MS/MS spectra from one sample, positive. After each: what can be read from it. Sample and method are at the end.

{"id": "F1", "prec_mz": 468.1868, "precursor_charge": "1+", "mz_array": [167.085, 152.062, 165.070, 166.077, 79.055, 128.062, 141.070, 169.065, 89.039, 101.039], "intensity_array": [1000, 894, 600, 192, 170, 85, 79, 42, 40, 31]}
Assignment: Tentatively CC#CC#CC#CC=CCCC(COC(=O)CC(=O)O)OC1OC(CO)C(O)C(O)C1O or a related isomer (C22H26O10, [M+NH4]+). (p = 0.51). Eluted at 5.7 min.
Ranked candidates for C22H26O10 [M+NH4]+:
CC#CC#CC#CC=CCCC(COC(=O)CC(=O)O)OC1OC(CO)C(O)C(O)C1O 0.18
not listed 0.82
Annotated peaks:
m/z 79.055 C6H7+
m/z 89.039 C7H5+
m/z 141.070 C11H9+
m/z 152.062 C12H8+•
m/z 165.070 C13H9+
m/z 166.077 C13H10+•
m/z 167.085 C13H11+
m/z 169.065 C12H9O+

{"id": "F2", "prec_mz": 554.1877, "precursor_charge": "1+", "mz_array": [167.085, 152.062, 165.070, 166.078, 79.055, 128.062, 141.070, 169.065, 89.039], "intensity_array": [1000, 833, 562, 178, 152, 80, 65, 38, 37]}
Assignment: Likely formula C25H28O13 ([M+NH4]+, ion C25H32NO13+). Another ion of the same compound would help confirm this. (p = 0.88). Eluted at 5.9 min.
Annotated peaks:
m/z 79.055 C6H7+
m/z 141.070 C11H9+
m/z 152.062 C12H8+•
m/z 165.070 C13H9+
m/z 166.078 C13H10+•
m/z 167.085 C13H11+

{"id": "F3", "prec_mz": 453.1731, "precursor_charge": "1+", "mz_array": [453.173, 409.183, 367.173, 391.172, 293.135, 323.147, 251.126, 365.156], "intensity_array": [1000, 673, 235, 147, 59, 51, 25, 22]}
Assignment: Likely formula C20H30O10 ([M+Na]+, ion C20H30NaO10+). A better scan would help confirm this. (p = 0.89). Eluted at 5.9 min.
Ranked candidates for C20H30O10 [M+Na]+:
C=CC1C(OC2OC(CO)C(O)C(O)C2O)OC=C2C(=O)OC(OCCCC)CC21 0.19
C=CC1C(OC2OC(CO)C(O)C(O)C2O)OC=C(C(=O)OCCCC)C1CC=O 0.08
not listed 0.73
Annotated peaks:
m/z 293.135 C14H22NaO5+
m/z 323.147 C15H24NaO6+
m/z 367.173 C17H28NaO7+
m/z 391.172 C19H28NaO7+
m/z 409.183 C19H30NaO8+
m/z 453.173 C20H30NaO10+ precursor

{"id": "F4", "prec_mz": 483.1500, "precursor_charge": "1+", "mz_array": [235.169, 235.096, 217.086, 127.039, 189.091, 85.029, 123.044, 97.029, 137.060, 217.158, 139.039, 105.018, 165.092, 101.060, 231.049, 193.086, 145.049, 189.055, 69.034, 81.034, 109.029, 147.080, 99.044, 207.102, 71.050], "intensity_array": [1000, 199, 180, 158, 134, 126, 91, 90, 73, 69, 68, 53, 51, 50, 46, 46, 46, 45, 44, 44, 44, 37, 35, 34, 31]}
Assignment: Best ion formula, uncertain: C22H27O12+. A better scan would help confirm this. (p = 0.86). Eluted at 5.7 min.
Annotated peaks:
m/z 69.034 C4H5O+
m/z 81.034 C5H5O+
m/z 85.029 C4H5O2+
m/z 97.029 C5H5O2+
m/z 101.060 C5H9O2+
m/z 105.018 C3H5O4+
m/z 109.029 C6H5O2+
m/z 123.044 C7H7O2+
m/z 127.039 C6H7O3+
m/z 137.060 C8H9O2+
m/z 139.039 C7H7O3+
m/z 145.049 C6H9O4+
m/z 165.092 C10H13O2+
m/z 189.055 C11H9O3+
m/z 189.091 C12H13O2+
m/z 193.086 C11H13O3+
m/z 217.086 C13H13O3+
m/z 217.158 C15H21O+
m/z 231.049 C9H11O7+
m/z 235.096 C13H15O4+
m/z 235.169 C15H23O2+

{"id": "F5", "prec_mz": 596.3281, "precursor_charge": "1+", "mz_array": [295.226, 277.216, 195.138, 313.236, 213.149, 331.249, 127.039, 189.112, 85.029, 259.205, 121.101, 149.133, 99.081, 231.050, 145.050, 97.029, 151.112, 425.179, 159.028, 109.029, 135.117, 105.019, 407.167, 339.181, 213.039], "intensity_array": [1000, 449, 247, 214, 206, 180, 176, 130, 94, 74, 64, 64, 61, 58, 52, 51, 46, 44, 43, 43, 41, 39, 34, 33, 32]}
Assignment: Likely formula C27H46O13 ([M+NH4]+, ion C27H50NO13+). A better scan would help confirm this. (p = 0.86). Eluted at 5.8 min.
Annotated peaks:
m/z 85.029 C4H5O2+
m/z 97.029 C5H5O2+
m/z 99.081 C6H11O+
m/z 109.029 C6H5O2+
m/z 121.101 C9H13+
m/z 127.039 C6H7O3+
m/z 135.117 C10H15+
m/z 145.050 C6H9O4+
m/z 149.133 C11H17+
m/z 151.112 C10H15O+
m/z 159.028 C6H7O5+
m/z 189.112 C9H17O4+
m/z 195.138 C12H19O2+
m/z 213.149 C12H21O3+
m/z 231.050 C9H11O7+
m/z 259.205 C18H27O+
m/z 277.216 C18H29O2+
m/z 295.226 C18H31O3+
m/z 313.236 C18H33O4+
m/z 331.249 C18H35O5+

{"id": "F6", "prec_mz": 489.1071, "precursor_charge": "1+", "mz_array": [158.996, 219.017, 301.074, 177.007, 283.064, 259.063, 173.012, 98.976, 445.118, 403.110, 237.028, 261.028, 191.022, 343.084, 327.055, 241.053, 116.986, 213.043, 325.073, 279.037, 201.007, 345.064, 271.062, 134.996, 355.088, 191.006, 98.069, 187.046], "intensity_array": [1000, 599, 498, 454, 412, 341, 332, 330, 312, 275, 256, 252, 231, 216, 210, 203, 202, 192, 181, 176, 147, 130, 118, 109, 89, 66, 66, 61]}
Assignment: Precursor loses CO2 to 445.118, C6H10O5 to 327.055. Eluted at 5.7 min.

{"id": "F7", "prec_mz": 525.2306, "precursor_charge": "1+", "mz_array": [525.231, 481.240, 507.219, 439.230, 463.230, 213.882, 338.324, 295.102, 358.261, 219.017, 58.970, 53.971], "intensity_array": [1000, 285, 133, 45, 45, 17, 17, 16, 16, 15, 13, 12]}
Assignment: Likely formula C24H38O11 ([M+Na]+, ion C24H38NaO11+). (p = 0.87). Eluted at 5.8 min.
Annotated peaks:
m/z 439.230 C21H36NaO8+
m/z 463.230 C23H36NaO8+
m/z 481.240 C23H38NaO9+
m/z 507.219 C24H36NaO10+
m/z 525.231 C24H38NaO11+ precursor

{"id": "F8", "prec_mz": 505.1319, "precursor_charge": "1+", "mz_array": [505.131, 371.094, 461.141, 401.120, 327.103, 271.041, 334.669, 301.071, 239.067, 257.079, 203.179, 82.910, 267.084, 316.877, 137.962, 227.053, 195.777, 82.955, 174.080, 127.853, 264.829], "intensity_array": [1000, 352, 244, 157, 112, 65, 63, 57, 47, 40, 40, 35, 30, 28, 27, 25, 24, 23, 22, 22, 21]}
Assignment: Likely formula C22H26O12 ([M+Na]+, ion C22H26NaO12+). (p = 0.78). Eluted at 5.7 min.
Annotated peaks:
m/z 203.179 C15H23+
m/z 227.053 C8H12NaO6+
m/z 239.067 C13H12NaO3+
m/z 257.079 C13H14NaO4+
m/z 267.084 C11H16NaO6+
m/z 271.041 C9H12NaO8+
m/z 301.071 C16H13O6+
m/z 371.094 C14H20NaO10+
m/z 401.120 C19H22NaO8+
m/z 461.141 C21H26NaO10+
m/z 505.131 C22H26NaO12+ precursor

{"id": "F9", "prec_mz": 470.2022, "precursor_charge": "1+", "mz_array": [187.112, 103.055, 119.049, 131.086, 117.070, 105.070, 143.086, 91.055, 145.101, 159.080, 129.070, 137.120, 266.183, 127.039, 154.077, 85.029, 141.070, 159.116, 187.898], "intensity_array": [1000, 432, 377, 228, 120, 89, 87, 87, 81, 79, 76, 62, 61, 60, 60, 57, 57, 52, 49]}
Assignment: Best ion formula, uncertain: C22H32NO10+. (p = 0.53). Eluted at 5.8 min.
Annotated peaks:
m/z 85.029 C4H5O2+
m/z 91.055 C7H7+
m/z 103.055 C8H7+
m/z 105.070 C8H9+
m/z 117.070 C9H9+
m/z 119.049 C8H7O+
m/z 127.039 C6H7O3+
m/z 129.070 C10H9+
m/z 131.086 C10H11+
m/z 141.070 C11H9+
m/z 143.086 C11H11+
m/z 145.101 C11H13+
m/z 159.080 C11H11O+
m/z 159.116 C12H15+
m/z 187.112 C13H15O+

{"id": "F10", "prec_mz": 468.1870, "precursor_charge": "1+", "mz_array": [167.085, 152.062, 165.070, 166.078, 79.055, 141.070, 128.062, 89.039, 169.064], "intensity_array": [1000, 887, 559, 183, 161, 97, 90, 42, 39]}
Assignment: Tentatively CC#CC#CC#CC=CCCC(COC(=O)CC(=O)O)OC1OC(CO)C(O)C(O)C1O or a related isomer (C22H26O10, [M+NH4]+). (p = 0.51). Eluted at 5.7 min.
Ranked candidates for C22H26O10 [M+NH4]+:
CC#CC#CC#CC=CCCC(COC(=O)CC(=O)O)OC1OC(CO)C(O)C(O)C1O 0.18
not listed 0.82
Annotated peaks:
m/z 79.055 C6H7+
m/z 89.039 C7H5+
m/z 141.070 C11H9+
m/z 152.062 C12H8+•
m/z 165.070 C13H9+
m/z 166.078 C13H10+•
m/z 167.085 C13H11+

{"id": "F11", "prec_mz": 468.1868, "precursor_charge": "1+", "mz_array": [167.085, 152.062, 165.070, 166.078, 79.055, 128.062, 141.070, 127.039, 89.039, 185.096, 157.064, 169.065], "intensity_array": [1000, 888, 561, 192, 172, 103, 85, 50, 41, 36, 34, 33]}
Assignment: Tentatively CC#CC#CC#CC=CCCC(COC(=O)CC(=O)O)OC1OC(CO)C(O)C(O)C1O or a related isomer (C22H26O10, [M+NH4]+). (p = 0.51). Eluted at 5.7 min.
Ranked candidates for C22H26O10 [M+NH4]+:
CC#CC#CC#CC=CCCC(COC(=O)CC(=O)O)OC1OC(CO)C(O)C(O)C1O 0.18
not listed 0.82
Annotated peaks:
m/z 79.055 C6H7+
m/z 89.039 C7H5+
m/z 127.039 C6H7O3+
m/z 128.062 C10H8+•
m/z 141.070 C11H9+
m/z 152.062 C12H8+•
m/z 165.070 C13H9+
m/z 166.078 C13H10+•
m/z 167.085 C13H11+

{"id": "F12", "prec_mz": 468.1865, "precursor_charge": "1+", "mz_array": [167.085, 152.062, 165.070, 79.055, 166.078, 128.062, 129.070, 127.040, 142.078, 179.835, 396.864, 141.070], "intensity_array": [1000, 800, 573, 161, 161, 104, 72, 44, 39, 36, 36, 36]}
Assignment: Tentatively CC#CC#CC#CC=CCCC(COC(=O)CC(=O)O)OC1OC(CO)C(O)C(O)C1O or a related isomer (C22H26O10, [M+NH4]+). (p = 0.51). Eluted at 5.9 min.
Ranked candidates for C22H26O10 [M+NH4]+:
CC#CC#CC#CC=CCCC(COC(=O)CC(=O)O)OC1OC(CO)C(O)C(O)C1O 0.18
not listed 0.82
Annotated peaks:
m/z 79.055 C6H7+
m/z 127.040 C6H7O3+
m/z 128.062 C10H8+•
m/z 129.070 C10H9+
m/z 152.062 C12H8+•
m/z 165.070 C13H9+
m/z 166.078 C13H10+•
m/z 167.085 C13H11+

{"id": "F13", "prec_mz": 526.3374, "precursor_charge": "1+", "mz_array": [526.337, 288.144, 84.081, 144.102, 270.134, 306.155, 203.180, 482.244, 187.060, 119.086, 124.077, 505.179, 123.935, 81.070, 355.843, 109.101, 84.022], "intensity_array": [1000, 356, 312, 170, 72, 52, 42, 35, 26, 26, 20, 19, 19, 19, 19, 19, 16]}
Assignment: Best ion formula, uncertain: C28H48NO8+. (p = 0.75). Eluted at 5.7 min.
Annotated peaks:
m/z 81.070 C6H9+
m/z 84.081 C5H10N+
m/z 109.101 C8H13+
m/z 119.086 C9H11+
m/z 124.077 C7H10NO+
m/z 144.102 C7H14NO2+
m/z 187.060 C8H11O5+
m/z 203.180 C15H23+
m/z 270.134 C13H20NO5+
m/z 288.144 C13H22NO6+
m/z 306.155 C13H24NO7+
m/z 526.337 C28H48NO8+ precursor

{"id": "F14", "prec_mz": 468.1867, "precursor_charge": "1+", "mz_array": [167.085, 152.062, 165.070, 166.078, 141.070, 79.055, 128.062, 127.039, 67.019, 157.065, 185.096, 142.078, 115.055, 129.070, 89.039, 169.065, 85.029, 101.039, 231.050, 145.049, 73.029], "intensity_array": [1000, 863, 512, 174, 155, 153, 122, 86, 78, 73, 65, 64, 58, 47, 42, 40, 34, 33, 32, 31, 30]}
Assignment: Tentatively CC#CC#CC#CC=CCCC(COC(=O)CC(=O)O)OC1OC(CO)C(O)C(O)C1O or a related isomer (C22H26O10, [M+NH4]+). (p = 0.51). Eluted at 5.7 min.
Ranked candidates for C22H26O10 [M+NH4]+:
CC#CC#CC#CC=CCCC(COC(=O)CC(=O)O)OC1OC(CO)C(O)C(O)C1O 0.18
not listed 0.82
Annotated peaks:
m/z 67.019 C4H3O+
m/z 79.055 C6H7+
m/z 89.039 C7H5+
m/z 115.055 C9H7+
m/z 127.039 C6H7O3+
m/z 128.062 C10H8+•
m/z 129.070 C10H9+
m/z 141.070 C11H9+
m/z 152.062 C12H8+•
m/z 157.065 C11H9O+
m/z 165.070 C13H9+
m/z 166.078 C13H10+•
m/z 167.085 C13H11+
m/z 185.096 C13H13O+

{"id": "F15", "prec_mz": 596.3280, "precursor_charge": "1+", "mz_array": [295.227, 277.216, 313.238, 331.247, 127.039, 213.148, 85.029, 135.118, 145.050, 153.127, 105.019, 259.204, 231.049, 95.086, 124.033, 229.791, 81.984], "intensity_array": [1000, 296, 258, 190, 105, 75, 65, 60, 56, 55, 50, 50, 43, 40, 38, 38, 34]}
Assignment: Best ion formula, uncertain: C27H50NO13+. A better scan would help confirm this. (p = 0.79). Eluted at 5.9 min.
Annotated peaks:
m/z 85.029 C4H5O2+
m/z 105.019 C3H5O4+
m/z 127.039 C6H7O3+
m/z 135.118 C10H15+
m/z 145.050 C6H9O4+
m/z 153.127 C10H17O+
m/z 213.148 C12H21O3+
m/z 277.216 C18H29O2+
m/z 295.227 C18H31O3+
m/z 313.238 C18H33O4+
m/z 331.247 C18H35O5+

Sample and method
Organism: Matricaria chamomilla var. recutita
Mass spectrometer: Orbitrap Fusion
Study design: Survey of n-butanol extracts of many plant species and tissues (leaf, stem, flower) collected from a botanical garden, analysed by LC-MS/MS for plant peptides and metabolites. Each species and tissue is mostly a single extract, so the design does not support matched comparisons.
Material: flower
Setting: botanical garden, adult live plants
Project: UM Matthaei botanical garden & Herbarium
Keywords: Plant peptides
